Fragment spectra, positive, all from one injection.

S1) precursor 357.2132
{244.1291 (100) [C10H18N3O4+] | 147.0765 (61) [C5H11N2O3+] | 130.0494 (19) [C5H8NO3+] | 227.1015 (12) [C10H15N2O4+] | 70.0654 (10) [C4H8N+] | 245.1326 (7) | 183.1480 (5) [C10H19N2O+] | 86.0968 (5) [C5H12N+] | 211.1445 (4) | 148.0814 (3) | 357.2114 (2) [precursor] | 115.0847 (2) | 244.0531 (1) | 208.1103 (1) | 228.1049 (1) | 84.0473 (1) | 198.1217 (1)}
Tentatively Ile-Pro-Gln, CCC(C)C(N)C(=O)N1CCCC1C(=O)NC(CCC(N)=O)C(=O)O or a related isomer (C16H28N4O5, [M+H]+). Eluted at 0.6 min.
Chance of each structure for C16H28N4O5 [M+H]+: 38% Ile-Pro-Gln, CCC(C)C(N)C(=O)N1CCCC1C(=O)NC(CCC(N)=O)C(=O)O; 20% Leu-Pro-Gln, CC(C)CC(N)C(=O)N1CCCC1C(=O)NC(CCC(N)=O)C(=O)O; 42% other

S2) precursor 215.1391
{116.0699 (100) [C5H10NO2+ (C5H9NO lost)] | 72.0817 (27) | 70.0659 (26) [C4H8N+] | 84.0817 (12) [C5H10N+] | 101.0720 (11) | 110.0716 (11) | 112.0758 (7) [C6H10NO+] | 161.0890 (7) | 130.0859 (7) [C6H12NO2+ (C4H7NO lost)] | 91.0545 (6) [C7H7+] | 158.0744 (6) | 144.0617 (6) | 73.0871 (5)}
Likely Valylproline, CC(C)C(N)C(=O)N1CCCC1C(=O)O or a close isomer (C10H18N2O3, [M+H]+). Likely class: Carboxylic acids and derivatives. Eluted at 0.4 min.
Chance of each structure for C10H18N2O3 [M+H]+: 73% Valylproline, CC(C)C(N)C(=O)N1CCCC1C(=O)O; 27% other

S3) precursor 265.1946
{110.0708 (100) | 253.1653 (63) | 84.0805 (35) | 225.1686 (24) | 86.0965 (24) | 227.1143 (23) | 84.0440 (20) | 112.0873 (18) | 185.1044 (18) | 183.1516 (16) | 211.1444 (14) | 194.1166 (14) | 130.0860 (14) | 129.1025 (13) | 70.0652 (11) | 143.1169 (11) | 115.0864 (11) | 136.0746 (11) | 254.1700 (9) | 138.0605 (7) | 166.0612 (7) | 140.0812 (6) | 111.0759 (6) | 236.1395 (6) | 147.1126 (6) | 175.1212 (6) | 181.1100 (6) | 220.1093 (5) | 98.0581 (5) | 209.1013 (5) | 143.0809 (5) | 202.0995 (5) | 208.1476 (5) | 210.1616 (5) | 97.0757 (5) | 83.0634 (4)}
Low-mass fragments fit 147.1126 C6H15N2O2+, 86.0965 C5H12N+. Often a marker: 86.0965 (leucine or isoleucine immonium); isomers are possible. Eluted at 0.8 min.

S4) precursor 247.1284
{84.0444 (100) [C4H6NO+] | 184.0975 (96) [C9H14NO3+ (CH5NO2 lost)] | 72.0813 (37) [C4H10N+] | 129.1009 (27) | 130.0487 (26) [C5H8NO3+] | 118.0867 (19) [C5H12NO2+] | 230.1012 (19) [C10H16NO5+ (NH3 lost)] | 84.0817 (17) | 110.0715 (17) | 156.1034 (14) | 138.0896 (13) | 70.0655 (13) [C4H8N+] | 136.0772 (11) | 158.0935 (10) | 185.1017 (8) | 186.1122 (7) [C9H16NO3+ (CH3NO2 lost)] | 130.0962 (6) | 175.1133 (6) | 116.0730 (6) | 102.0575 (6) | 73.0856 (6) | 176.0387 (5) | 95.0636 (5)}
[M+H]+ of C10H18N2O5; best candidate, uncertain: gamma-glutamylvaline, CC(C)C(NC(=O)CCC(N)C(=O)O)C(=O)O. Eluted at 0.5 min.
Chance of each structure for C10H18N2O5 [M+H]+: 53% gamma-glutamylvaline, CC(C)C(NC(=O)CCC(N)C(=O)O)C(=O)O; 4% 2-amino-5-[[(1S)-1-carboxybutyl]amino]-5-oxopentanoic acid, CCCC(NC(=O)CCC(N)C(=O)O)C(=O)O; 3% H-glu-val-oh, CC(C)C(NC(=O)C(N)CCC(=O)O)C(=O)O; 40% other

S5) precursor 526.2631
{227.1132 (100) | 110.0714 (70) [C5H8N3+] | 526.2612 (46) [precursor] | 129.1016 (26) [C6H13N2O+] | 136.0753 (26) [C8H10NO+] | 508.2498 (20) [C22H34N7O7+ (H2O lost)] | 248.1602 (19) | 209.1035 (18) [C9H13N4O2+] | 437.2150 (17) [C19H29N6O6+ (C3H7NO2 lost)] | 249.1612 (14) | 409.2216 (13) | 228.1160 (12) | 391.2089 (9) | 187.0715 (9) | 86.0974 (8) | 524.3034 (7) | 509.2553 (7) | 419.2045 (7) [C19H27N6O5+] | 156.0756 (6) | 397.2211 (5) | 438.2197 (5) | 111.0741 (5) | 340.2000 (5) | 138.0658 (4) [C6H8N3O+] | 242.1865 (4) | 84.0810 (4) | 169.0601 (4) | 230.1502 (4) | 231.1342 (4) | 251.1483 (3) | 455.2207 (3) | 410.2242 (3) | 141.0660 (3) | 361.2458 (3) | 159.0751 (3) | 223.1527 (3)}
Likely formula C22H35N7O8 ([M+H]+, ion C22H36N7O8+). Likely class: Polypeptides. A better scan would help confirm this. Eluted at 0.7 min.
Chance of each structure for C22H35N7O8 [M+H]+: 12% CCC(C)C(NC(=O)CNC(=O)C(N)CCC(=O)O)C(=O)NC(Cc1cnc[nH]1)C(=O)NC(C)C(=O)O (in silico); 7% CC(C)CC(NC(=O)CNC(=O)C(N)CCC(=O)O)C(=O)NC(Cc1cnc[nH]1)C(=O)NC(C)C(=O)O; 81% other

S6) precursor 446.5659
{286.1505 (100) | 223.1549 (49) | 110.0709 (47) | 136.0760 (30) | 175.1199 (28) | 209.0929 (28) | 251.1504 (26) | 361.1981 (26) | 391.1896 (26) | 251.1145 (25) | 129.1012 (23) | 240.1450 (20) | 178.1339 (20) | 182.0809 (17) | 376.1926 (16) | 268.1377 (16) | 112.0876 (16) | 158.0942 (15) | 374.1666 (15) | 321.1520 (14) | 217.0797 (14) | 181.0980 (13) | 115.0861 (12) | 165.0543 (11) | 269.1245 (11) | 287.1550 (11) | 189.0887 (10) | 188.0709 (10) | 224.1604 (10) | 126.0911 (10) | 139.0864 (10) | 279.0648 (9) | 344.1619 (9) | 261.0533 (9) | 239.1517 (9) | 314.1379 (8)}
Low-mass fragments fit 136.0760 C8H10NO+, 115.0861 C5H11N2O+, 110.0709 C5H8N3+. Often a marker: 136.0760 (tyrosine immonium), 110.0709 (histidine immonium); isomers are possible. Eluted at 0.9 min.

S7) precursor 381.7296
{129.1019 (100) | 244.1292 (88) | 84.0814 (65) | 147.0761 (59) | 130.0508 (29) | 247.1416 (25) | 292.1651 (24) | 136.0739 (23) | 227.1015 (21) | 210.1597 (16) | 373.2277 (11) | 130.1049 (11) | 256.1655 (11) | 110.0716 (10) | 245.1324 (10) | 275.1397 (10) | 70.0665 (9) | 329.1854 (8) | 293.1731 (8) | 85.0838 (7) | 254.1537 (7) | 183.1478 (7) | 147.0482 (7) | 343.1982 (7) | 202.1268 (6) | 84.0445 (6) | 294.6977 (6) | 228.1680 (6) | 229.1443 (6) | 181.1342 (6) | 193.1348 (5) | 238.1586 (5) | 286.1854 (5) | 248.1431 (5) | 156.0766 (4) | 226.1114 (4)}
Low-mass fragments fit 147.0761 C5H11N2O3+, 84.0814 C5H10N+, 84.0445 C4H6NO+. Often a marker: 84.0814 (lysine or pipecolate immonium); isomers are possible. Eluted at 0.8 min.

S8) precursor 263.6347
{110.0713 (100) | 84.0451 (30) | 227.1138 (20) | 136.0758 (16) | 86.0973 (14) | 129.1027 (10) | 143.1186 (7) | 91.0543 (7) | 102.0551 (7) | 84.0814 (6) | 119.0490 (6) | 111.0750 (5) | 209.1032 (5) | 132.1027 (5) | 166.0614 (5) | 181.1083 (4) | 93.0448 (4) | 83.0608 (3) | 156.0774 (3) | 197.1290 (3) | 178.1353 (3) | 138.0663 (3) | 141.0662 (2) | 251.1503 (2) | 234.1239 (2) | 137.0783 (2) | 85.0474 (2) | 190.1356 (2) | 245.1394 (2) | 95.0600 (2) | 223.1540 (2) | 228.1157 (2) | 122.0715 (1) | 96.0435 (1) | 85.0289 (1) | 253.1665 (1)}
Unknown. Eluted at 0.7 min.

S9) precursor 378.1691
{201.1230 (100) [C9H17N2O3+] | 183.1122 (82) [C9H15N2O2+] | 150.0587 (40) [C5H12NO2S+] | 102.0557 (35) [C4H8NO2+] | 188.0712 (35) [C11H10NO2+] | 129.1040 (24) | 156.1020 (15) [C8H14NO2+] | 133.0308 (13) [C5H9O2S+] | 72.0813 (13) [C4H10N+] | 138.0913 (11) [C8H12NO+] | 184.1109 (9) [C13H14N+] | 84.0436 (8) [C4H6NO+] | 146.0585 (8) | 104.0527 (8) [C4H10NS+] | 202.1238 (8) | 205.0976 (7) [C11H13N2O2+] | 155.1144 (7) | 249.1228 (6) [C13H17N2O3+] | 167.0781 (5) | 284.1705 (5) | 229.1155 (4) | 211.1073 (4) [C10H15N2O3+] | 144.0847 (4) | 138.0638 (3) | 136.0756 (3) | 156.0717 (3) | 84.0777 (3) | 231.1260 (3) | 130.1039 (3)}
Tentatively Glu-Val-Met, CSCCC(NC(=O)C(NC(=O)C(N)CCC(=O)O)C(C)C)C(=O)O or a related isomer (C15H27N3O6S, [M+H]+). Eluted at 1.0 min.
Chance of each structure for C15H27N3O6S [M+H]+: 53% Glu-Val-Met, CSCCC(NC(=O)C(NC(=O)C(N)CCC(=O)O)C(C)C)C(=O)O; 47% other

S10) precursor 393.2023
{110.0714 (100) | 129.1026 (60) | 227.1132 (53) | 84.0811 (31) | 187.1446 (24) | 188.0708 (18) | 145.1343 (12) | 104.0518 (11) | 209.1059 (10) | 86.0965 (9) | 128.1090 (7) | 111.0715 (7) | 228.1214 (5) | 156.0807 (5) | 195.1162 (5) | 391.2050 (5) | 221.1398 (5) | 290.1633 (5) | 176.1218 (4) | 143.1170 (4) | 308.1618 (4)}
Low-mass fragments fit 145.1343 C7H17N2O+, 129.1026 C6H13N2O+, 86.0965 C5H12N+, 84.0811 C5H10N+. Often a marker: 84.0811 (lysine or pipecolate immonium); isomers are possible. Formula candidates: C19H26N6NaO2+ (score 0.37, explains 83%). Eluted at 0.9 min.

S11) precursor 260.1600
{84.0447 (100) [C4H6NO+] | 86.0969 (62) [C5H12N+] | 197.1273 (41) [C10H17N2O2+ (CH5NO2 lost)] | 132.1022 (40) [C6H14NO2+] | 242.1508 (32) [C11H20N3O3+ (H2O lost)] | 83.0615 (22) | 129.0653 (14) [C5H9N2O2+] | 102.0550 (12) [C4H8NO2+] | 101.0711 (9) [C4H9N2O+] | 196.1424 (8) | 243.1319 (7) | 198.1135 (7) | 141.0669 (6) | 116.0698 (6) [C5H10NO2+] | 152.1048 (6) | 110.0705 (5) [C5H8N3+] | 100.0758 (5) [C5H10NO+] | 112.0875 (4) [C5H10N3+] | 133.1060 (4) | 84.0844 (4) | 129.1041 (3) | 213.0851 (3) | 169.1343 (3) | 87.0978 (3) | 130.0713 (3) | 85.0296 (3) | 130.0487 (3) | 70.0645 (3)}
Tentatively Gln-Leu, CC(C)CC(NC(=O)C(N)CCC(N)=O)C(=O)O or a related isomer (C11H21N3O4, [M+H]+). Eluted at 0.6 min.
Chance of each structure for C11H21N3O4 [M+H]+: 54% Gln-Leu, CC(C)CC(NC(=O)C(N)CCC(N)=O)C(=O)O; 5% Gln-Ile, CCC(C)C(NC(=O)C(N)CCC(N)=O)C(=O)O; 41% other

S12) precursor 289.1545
{129.1013 (100) [C6H13N2O+] | 84.0813 (63) [C5H10N+] | 133.0316 (23) | 173.0923 (19) [C7H13N2O3+] | 240.1319 (19) | 286.1414 (15) | 104.0516 (15) | 150.0585 (14) | 156.9951 (14) | 155.0830 (12) | 72.0819 (11) | 127.0198 (11) | 199.0033 (11) | 195.1120 (11) [C10H15N2O2+ (C6H6O lost)] | 130.0524 (11) [C8H6N2+•] | 111.0918 (10) [C6H11N2+] | 258.1425 (10) | 130.0844 (10) | 205.0972 (10) [C11H13N2O2+ (C5H8O lost)] | 85.0822 (9) | 244.1664 (9) | 155.1167 (9) | 84.0455 (8) | 100.0772 (8) | 177.1053 (6) | 139.0852 (6) | 213.1238 (6) [C10H17N2O3+ (C6H4 lost)] | 102.0549 (6) [C4H8NO2+] | 130.1085 (6) | 86.0983 (6) | 112.0782 (6) | 221.0938 (5) | 168.1002 (5) | 147.1126 (5) [C6H15N2O2+] | 179.1144 (5) | 127.0826 (4)}
Best ion formula, uncertain: C16H21N2O3+. This spectrum alone may not be enough to confirm it. Eluted at 0.6 min.

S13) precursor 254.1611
{195.1128 (100) [C10H15N2O2+ (CH5N3 lost)] | 167.1179 (21) [C9H15N2O+ (C2H5N3O lost)] | 254.1620 (14) [precursor] | 125.0710 (13) [C6H9N2O+] | 196.1140 (7) | 194.1292 (5) [C10H16N3O+ (CH4N2O lost)] | 98.0598 (5) [C5H8NO+] | 110.0718 (5) [C5H8N3+] | 70.0659 (4) | 168.1213 (3) | 136.0728 (2) | 154.0730 (2) | 126.0763 (2) | 84.0801 (1) | 112.0844 (1) | 156.0778 (1) | 197.1209 (1) | 237.1318 (1) | 122.0940 (1) | 153.0658 (1) | 99.0640 (1) | 107.0491 (1)}
Tentatively Verpacamide A, NC(N)=NCCCC1NC(=O)C2CCCN2C1=O or a related isomer (C11H19N5O2, [M+H]+). Eluted at 0.4 min.
Chance of each structure for C11H19N5O2 [M+H]+: 68% Verpacamide A, NC(N)=NCCCC1NC(=O)C2CCCN2C1=O; 32% other

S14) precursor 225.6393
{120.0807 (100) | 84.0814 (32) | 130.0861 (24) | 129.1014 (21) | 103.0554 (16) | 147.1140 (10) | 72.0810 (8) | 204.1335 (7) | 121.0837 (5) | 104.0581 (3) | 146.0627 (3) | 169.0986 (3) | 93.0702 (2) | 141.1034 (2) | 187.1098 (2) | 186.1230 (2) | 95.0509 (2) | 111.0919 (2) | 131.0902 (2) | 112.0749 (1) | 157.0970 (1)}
No confident match or formula. Eluted at 0.8 min.

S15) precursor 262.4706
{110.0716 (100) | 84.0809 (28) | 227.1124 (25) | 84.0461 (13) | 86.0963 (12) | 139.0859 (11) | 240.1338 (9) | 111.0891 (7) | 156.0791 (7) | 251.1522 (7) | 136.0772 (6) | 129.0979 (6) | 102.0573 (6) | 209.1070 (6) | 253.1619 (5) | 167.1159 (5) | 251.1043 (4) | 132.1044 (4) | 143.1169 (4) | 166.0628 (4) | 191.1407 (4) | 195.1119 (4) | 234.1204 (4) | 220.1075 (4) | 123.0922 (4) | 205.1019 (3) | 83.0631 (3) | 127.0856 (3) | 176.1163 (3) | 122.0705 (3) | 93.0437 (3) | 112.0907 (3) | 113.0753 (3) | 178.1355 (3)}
No annotation. Eluted at 0.9 min.

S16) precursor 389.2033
{129.0657 (100) [C5H9N2O2+] | 243.1336 (51) [C11H19N2O4+] | 197.1269 (45) | 102.0548 (39) [C4H8NO2+] | 132.1001 (38) | 84.0449 (32) [C4H6NO+] | 147.0766 (31) [C5H11N2O3+] | 240.0980 (28) [C10H14N3O4+] | 242.1507 (24) | 212.1017 (22) [C9H14N3O3+] | 195.0761 (21) [C9H11N2O3+] | 167.0816 (18) [C8H11N2O2+] | 86.0979 (13) | 354.1700 (12) | 223.0703 (12) | 178.0492 (11) [C9H8NO3+] | 371.1931 (10) [C16H27N4O6+ (H2O lost)] | 188.0706 (9) [C11H10NO2+] | 230.1117 (8) | 213.0867 (8) [C9H13N2O4+] | 244.1431 (6) [C14H18N3O+] | 101.0718 (6) | 308.1581 (6) | 129.0999 (6) | 241.0846 (6) | 198.1317 (5) | 258.1053 (5) | 168.0562 (5) [C10H6N3+] | 269.1257 (5) | 110.0701 (5) | 196.1482 (4) | 196.0604 (4) [C9H10NO4+] | 189.0747 (4)}
Tentatively Glu-Gln-Leu, CC(C)CC(NC(=O)C(CCC(N)=O)NC(=O)C(N)CCC(=O)O)C(=O)O or a related isomer (C16H28N4O7, [M+H]+). Likely class: Carboxylic acids and derivatives. Eluted at 1.0 min.
Chance of each structure for C16H28N4O7 [M+H]+: 24% Glu-Gln-Leu, CC(C)CC(NC(=O)C(CCC(N)=O)NC(=O)C(N)CCC(=O)O)C(=O)O; 6% Glu-Gln-Ile, CCC(C)C(NC(=O)C(CCC(N)=O)NC(=O)C(N)CCC(=O)O)C(=O)O; 3% Gln-Glu-Leu, CC(C)CC(NC(=O)C(CCC(=O)O)NC(=O)C(N)CCC(N)=O)C(=O)O; 67% other

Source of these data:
Source given for the study: food fermentation metagenome
Mass spectrometer: maXis
Preparation in this study: Standard ethanol extraction; C18 reversed-phase UHPLC on a Bruker maXis Impact, positive polarity LC-MS/MS.
Sample metadata: extract: ethanol; method: C18 RP-UHPLC, positive, maXis Impact; food category: Cheese_cow_soft_bloomy; material: bloomy cheese
Dataset: GFOP - Food - Plate7 cheese
